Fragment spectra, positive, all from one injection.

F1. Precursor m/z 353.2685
67.055  47 C5H7+
79.054  25 C6H7+
81.070  68 C6H9+
93.070  49 C7H9+
95.086  67 C7H11+
107.086  45 C8H11+
109.101  33 C8H13+
121.101  46 C9H13+
135.117  42 C10H15+
149.133  37 C11H17+
163.148  30 C12H19+
173.133  25 C13H17+
243.211  47 C18H27+
261.221  100 C18H29O+ loss of C3H8O3
-> Tentatively the lipid MG 18:3 (C21H36O4, [M+H]+). tR 3.9 min.

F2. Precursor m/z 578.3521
67.055  17 C5H7+
81.070  21 C6H9+
89.060  35 C4H9O2+
95.085  22 C7H11+
97.101  34 C7H13+
107.086  21 C8H11+
109.102  17 C8H13+
125.096  57 C8H13O+
133.086  17 C6H13O3+
189.112  69 C9H17O4+
227.128  100 C12H19O4+
228.131  19
245.138  33 C12H21O5+
397.309  16 C27H41O2+
-> Tentative composition C28H52NO11+. tR 3.9 min.

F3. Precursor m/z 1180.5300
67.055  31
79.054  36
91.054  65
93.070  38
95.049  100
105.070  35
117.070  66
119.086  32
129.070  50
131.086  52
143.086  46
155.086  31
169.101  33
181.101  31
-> Fragments with one fitting formula: 169.101 C13H13+, 155.086 C12H11+, 143.086 C11H11+, 131.086 C10H11+, 129.070 C10H9+, 119.086 C9H11+, 117.070 C9H9+, 105.070 C8H9+, 93.070 C7H9+, 91.054 C7H7+, 79.054 C6H7+, 67.055 C5H7+. Often a marker: 91.054 (benzyl or tropylium); isomers are possible. tR 3.9 min.

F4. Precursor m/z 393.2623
57.070  6 C4H9+
69.070  6 C5H9+
71.086  6 C5H11+
83.086  5 C6H11+
89.060  8
95.086  6 C7H11+
97.101  7 C7H13+
111.117  5 C8H15+
149.023  9 C8H5O3+
195.123  5 C8H19O5+
229.075  8
243.090  9
353.202  5
393.263  100 precursor
-> Tentative composition C23H37O5+. A better scan would help confirm this. tR 3.9 min.

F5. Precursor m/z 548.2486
81.070  30 C6H9+
83.086  29 C6H11+
95.086  42 C7H11+
97.101  38 C7H13+
99.080  21 C6H11O+
107.086  28 C8H11+
109.101  28 C8H13+
125.096  70 C8H13O+
149.060  100 C9H9O2+
163.075  20 C10H11O2+
189.112  39 C9H17O4+
213.113  24 C11H17O4+
227.128  65 C12H19O4+
245.138  27 C12H21O5+
-> Tentative composition C28H38NO10+. tR 3.9 min.
Chance of each structure for C28H34O10 [M+NH4]+: bis[2-(2-benzoyloxyethoxy)ethyl] hexanedioate, O=C(CCCCC(=O)OCCOCCOC(=O)c1ccccc1)OCCOCCOC(=O)c1ccccc1 0.30; other 0.70

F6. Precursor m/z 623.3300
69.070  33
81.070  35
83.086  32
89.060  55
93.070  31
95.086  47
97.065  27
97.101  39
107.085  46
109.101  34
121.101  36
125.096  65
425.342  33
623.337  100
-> Candidate ion formulas, none certain: C29H51O14+ (95% of fragment height). Fragments with one fitting formula: 121.101 C9H13+, 109.101 C8H13+, 107.085 C8H11+, 97.101 C7H13+, 95.086 C7H11+, 93.070 C7H9+, 89.060 C4H9O2+, 83.086 C6H11+, 81.070 C6H9+, 69.070 C5H9+. Often a marker: 89.060 (polyethylene glycol unit); isomers are possible. tR 4.0 min.

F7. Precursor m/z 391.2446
57.070  5 C4H9+
59.050  2 C3H7O+
71.086  8 C5H11+
81.070  3 C6H9+
95.086  3 C7H11+
105.033  3 C7H5O+
109.101  2 C8H13+
149.023  40 C8H5O3+
149.060  5 C9H9O2+
150.026  3
163.076  2 C10H11O2+
165.054  2 C9H9O3+
167.034  4 C8H7O4+
391.246  100 precursor
-> Likely formula C21H36O5 ([M+Na]+, ion C21H36NaO5+). A better scan would help confirm this. tR 4.0 min.

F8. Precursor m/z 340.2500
57.070  33 C4H9+
69.070  38 C5H9+
71.086  42 C5H11+
81.070  67 C6H9+
83.086  31 C6H11+
93.070  35 C7H9+
95.086  97 C7H11+
99.080  37 C6H11O+
107.086  41 C8H11+
109.101  52 C8H13+
121.101  31 C9H13+
125.096  41 C8H13O+
165.127  30 C11H17O+
340.253  100
-> Tentative composition C19H34NO4+. This ion alone may not settle the call. tR 4.0 min.

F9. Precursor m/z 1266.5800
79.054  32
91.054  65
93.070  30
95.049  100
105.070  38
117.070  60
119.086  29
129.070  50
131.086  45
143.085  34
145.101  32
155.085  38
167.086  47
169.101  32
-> Fragments with one fitting formula: 169.101 C13H13+, 155.085 C12H11+, 145.101 C11H13+, 143.085 C11H11+, 131.086 C10H11+, 129.070 C10H9+, 119.086 C9H11+, 117.070 C9H9+, 105.070 C8H9+, 93.070 C7H9+, 91.054 C7H7+, 79.054 C6H7+. Often a marker: 91.054 (benzyl or tropylium); isomers are possible. tR 4.0 min.

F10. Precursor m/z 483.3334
83.086  19 C6H11+
95.086  36 C7H11+
97.101  38 C7H13+
123.080  79 C8H11O+
125.096  49 C8H13O+
180.990  28
189.112  27 C9H17O4+
401.305  25 C26H41O3+ loss of CH6O4
429.300  66 C27H41O4+ loss of 3 H2O
430.304  22
447.309  100 C27H43O5+ loss of 2 H2O
448.313  34
465.321  92 C27H45O6+ loss of H2O
466.325  28
-> Tentative composition C27H47O7+. A better scan would help confirm this. tR 4.0 min.

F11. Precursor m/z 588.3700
55.055  25 C4H7+
59.050  100 C3H7O+
81.070  36 C6H9+
89.060  42 C4H9O2+
95.086  41 C7H11+
97.101  44 C7H13+
107.085  38 C8H11+
109.101  30 C8H13+
121.102  24 C9H13+
125.096  82 C8H13O+
143.107  24 C8H15O2+
189.112  42 C9H17O4+
227.128  83 C12H19O4+
245.137  29 C12H21O5+
-> Likely formula C30H50O10 ([M+NH4]+, ion C30H54NO10+). tR 4.0 min.

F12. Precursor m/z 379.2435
71.086  12 C5H11+
81.070  13 C6H9+
85.065  11 C5H9O+
95.086  18 C7H11+
99.080  12 C6H11O+
107.085  15 C8H11+
109.101  13 C8H13+
121.101  14 C9H13+
125.096  18 C8H13O+
209.117  20 C12H17O3+
337.104  44
337.235  23 C18H34NaO4+ loss of C2H2O
338.109  15
379.245  100 precursor
-> Tentative composition C20H36NaO5+. A better scan would help confirm this. tR 4.0 min.

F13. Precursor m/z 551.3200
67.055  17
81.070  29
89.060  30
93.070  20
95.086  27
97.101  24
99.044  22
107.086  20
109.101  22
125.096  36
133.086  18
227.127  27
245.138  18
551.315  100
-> Candidate ion formulas, none certain: C30H47O9+ (100% of fragment height). Fragments with one fitting formula: 109.101 C8H13+, 107.086 C8H11+, 97.101 C7H13+, 95.086 C7H11+, 93.070 C7H9+, 89.060 C4H9O2+, 81.070 C6H9+, 67.055 C5H7+. Often a marker: 89.060 (polyethylene glycol unit); isomers are possible. tR 4.0 min.

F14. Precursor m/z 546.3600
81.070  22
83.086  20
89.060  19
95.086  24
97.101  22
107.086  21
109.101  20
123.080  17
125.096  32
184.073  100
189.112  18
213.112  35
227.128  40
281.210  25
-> Fragments with one fitting formula: 109.101 C8H13+, 107.086 C8H11+, 97.101 C7H13+, 95.086 C7H11+, 89.060 C4H9O2+, 83.086 C6H11+, 81.070 C6H9+. Often a marker: 89.060 (polyethylene glycol unit); isomers are possible. tR 4.0 min.

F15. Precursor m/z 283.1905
57.070  21 C4H9+
69.070  15 C5H9+
71.086  19 C5H11+
81.070  19 C6H9+
89.060  27
95.086  35 C7H11+
109.101  29 C8H13+
137.096  14 C9H13O+
149.133  14 C11H17+
168.138  18
195.138  100 C12H19O2+ loss of C4H8O2
242.284  33
249.184  19
267.195  17
-> Likely formula C16H26O4 ([M+H]+, ion C16H27O4+). tR 4.0 min.

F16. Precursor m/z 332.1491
57.070  1
81.070  2
83.086  1
95.086  2
105.034  8 C7H5O+
109.101  1
149.060  100 C9H9O2+
150.063  11
279.231  2
296.229  2
-> [M+NH4]+ of C18H18O5; best candidate, uncertain: Diethylene glycol dibenzoate, O=C(OCCOCCOC(=O)c1ccccc1)c1ccccc1. Class: Benzene and substituted derivatives. tR 4.0 min.
Chance of each structure for C18H18O5 [M+NH4]+: Diethylene glycol dibenzoate, O=C(OCCOCCOC(=O)c1ccccc1)c1ccccc1 0.70; other 0.30

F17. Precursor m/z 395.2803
57.070  22 C4H9+
71.086  30 C5H11+
81.070  20 C6H9+
85.101  22 C6H13+
89.060  49
95.086  22 C7H11+
107.086  15 C8H11+
109.101  14 C8H13+
133.086  34
149.060  24 C9H9O2+
163.075  17 C10H11O2+
239.148  19
379.305  22
395.277  100 precursor
-> Composition C23H39O5+; not identified further. A better scan would help confirm this. tR 4.0 min.

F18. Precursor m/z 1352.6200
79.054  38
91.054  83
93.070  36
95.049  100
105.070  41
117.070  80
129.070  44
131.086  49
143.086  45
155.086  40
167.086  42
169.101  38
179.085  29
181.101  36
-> Fragments with one fitting formula: 169.101 C13H13+, 155.086 C12H11+, 143.086 C11H11+, 131.086 C10H11+, 129.070 C10H9+, 117.070 C9H9+, 105.070 C8H9+, 93.070 C7H9+, 91.054 C7H7+, 79.054 C6H7+. Often a marker: 91.054 (benzyl or tropylium); isomers are possible. tR 4.0 min.

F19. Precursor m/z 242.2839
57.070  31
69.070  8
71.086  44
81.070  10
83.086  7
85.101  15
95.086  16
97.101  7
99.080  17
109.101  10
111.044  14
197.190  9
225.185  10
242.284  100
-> Composition C16H36N+; not identified further. tR 4.0 min.

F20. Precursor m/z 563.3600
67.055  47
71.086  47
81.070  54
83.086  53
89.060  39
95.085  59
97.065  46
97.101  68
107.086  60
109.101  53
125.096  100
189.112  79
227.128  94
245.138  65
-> Candidate ion formulas, none certain: C32H51O8+ (100% of fragment height). Fragments with one fitting formula: 109.101 C8H13+, 107.086 C8H11+, 97.101 C7H13+, 95.085 C7H11+, 89.060 C4H9O2+, 83.086 C6H11+, 81.070 C6H9+, 71.086 C5H11+, 67.055 C5H7+. Often a marker: 89.060 (polyethylene glycol unit); isomers are possible. tR 4.0 min.

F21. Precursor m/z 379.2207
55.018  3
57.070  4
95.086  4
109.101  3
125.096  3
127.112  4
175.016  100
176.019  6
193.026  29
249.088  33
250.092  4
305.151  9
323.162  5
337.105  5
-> Unassigned. tR 4.0 min.

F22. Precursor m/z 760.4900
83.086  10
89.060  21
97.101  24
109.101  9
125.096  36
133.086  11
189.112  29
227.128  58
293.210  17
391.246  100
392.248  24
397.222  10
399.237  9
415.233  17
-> Fragments with one fitting formula: 109.101 C8H13+, 97.101 C7H13+, 89.060 C4H9O2+, 83.086 C6H11+. Often a marker: 89.060 (polyethylene glycol unit); isomers are possible. tR 4.1 min.

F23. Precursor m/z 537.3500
89.060  11
95.086  6 C7H11+
105.034  18 C7H5O+
106.037  6
107.086  5 C8H11+
109.101  5 C8H13+
125.097  6 C8H13O+
133.086  7
149.060  100 C9H9O2+
150.063  55
151.065  21
193.086  15 C11H13O3+
194.089  10
537.344  31
-> Tentative composition C29H49N2O7+. This spectrum alone may not be enough to confirm it. tR 4.1 min.

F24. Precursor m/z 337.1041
57.070  2 C4H9+
67.055  2 C5H7+
71.086  2 C5H11+
81.070  3 C6H9+
83.086  1 C6H11+
93.070  4 C7H9+
95.086  4 C7H11+
99.080  2 C6H11O+
107.085  2 C8H11+
109.101  3 C8H13+
111.081  1 C7H11O+
275.165  1
319.227  2
337.104  100 precursor
-> Likely formula C18H18O5 ([M+Na]+, ion C18H18NaO5+). tR 4.1 min.

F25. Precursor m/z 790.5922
57.034  7 C3H5O+
59.050  100 C3H7O+
60.053  2
87.044  1
97.065  1
99.081  2
101.096  2
115.075  5 C6H11O2+
117.091  36 C6H13O2+
118.094  2
175.133  12 C9H19O3+
227.128  2
233.175  4
447.346  3
-> Likely CC(O)COC(C)COC(C)COC(C)COC(C)COC(C)COC(C)COC(C)COC(C)COC(C)COC(C)COC(C)COC(C)CO (C39H80O14, [M+NH4]+). Class: Organooxygen compounds. tR 4.1 min.
Chance of each structure for C39H80O14 [M+NH4]+: CC(O)COC(C)COC(C)COC(C)COC(C)COC(C)COC(C)COC(C)COC(C)COC(C)COC(C)COC(C)COC(C)CO 0.77; other 0.23

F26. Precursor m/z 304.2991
57.070  1
58.066  19 C3H8N+
71.086  1
81.070  1
85.065  1
91.054  54 C7H7+
92.058  4
95.086  2
109.101  1
121.101  1
212.237  27 C14H30N+ loss of C7H8
213.241  5
241.111  1
304.299  100 precursor
-> [M]+ of C21H38N; a weak lead is Benzododecinium, CCCCCCCCCCCC[N+](C)(C)Cc1ccccc1 or something close to it. Class: Benzene and substituted derivatives. tR 4.1 min.
Chance of each structure for C21H38N [M]+: Benzododecinium, CCCCCCCCCCCC[N+](C)(C)Cc1ccccc1 0.53; other 0.47

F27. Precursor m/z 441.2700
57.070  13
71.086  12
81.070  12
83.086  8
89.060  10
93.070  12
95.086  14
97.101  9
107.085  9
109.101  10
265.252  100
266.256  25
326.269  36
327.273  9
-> Candidate ion formulas, none certain: C21H37N4O6+ (89% of fragment height). The first would be C21H36N4O6 as [M+H]+. Under C21H37N4O6+: fragment formulas: 326.269 C19H36NO3+, 265.252 C18H33O+, 109.101 C8H13+, 107.085 C8H11+, 97.101 C7H13+, 95.086 C7H11+, 93.070 C7H9+, 83.086 C6H11+, 81.070 C6H9+, 71.086 C5H11+, 57.070 C4H9+. tR 4.1 min.

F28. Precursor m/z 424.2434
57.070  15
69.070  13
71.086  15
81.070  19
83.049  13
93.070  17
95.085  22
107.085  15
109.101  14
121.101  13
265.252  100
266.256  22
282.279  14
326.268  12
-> Candidate ion formulas, none certain: C19H39NO7P+ (94% of fragment height). Losses from the precursor: H3PO4 to 326.268. Fragments with one fitting formula: 121.101 C9H13+, 109.101 C8H13+, 107.085 C8H11+, 95.085 C7H11+, 93.070 C7H9+, 81.070 C6H9+, 71.086 C5H11+, 69.070 C5H9+, 57.070 C4H9+. tR 4.1 min.

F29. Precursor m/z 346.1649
91.054  1
105.033  5 C7H5O+
119.049  24 C8H7O+
120.052  2
149.060  73 C9H9O2+
150.063  7
163.075  100 C10H11O2+
164.079  11
-> [M+NH4]+ of C19H20O5; a weak lead is 2-(2-benzoyloxyethoxy)ethyl 4-methylbenzoate, Cc1ccc(C(=O)OCCOCCOC(=O)c2ccccc2)cc1 or something close to it. Class: Benzene and substituted derivatives. tR 4.1 min.
Chance of each structure for C19H20O5 [M+NH4]+: 2-(2-benzoyloxyethoxy)ethyl 4-methylbenzoate, Cc1ccc(C(=O)OCCOCCOC(=O)c2ccccc2)cc1 0.39; Cc1cccc(C(=O)OCCOCCOC(=O)c2ccccc2)c1 (in silico) 0.04; other 0.57

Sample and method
Organism: Homo sapiens
Acquired on: Q Exactive
Extract: ethanol-water (9:1)
Material: oral cavity swab
Time: day 2
Method: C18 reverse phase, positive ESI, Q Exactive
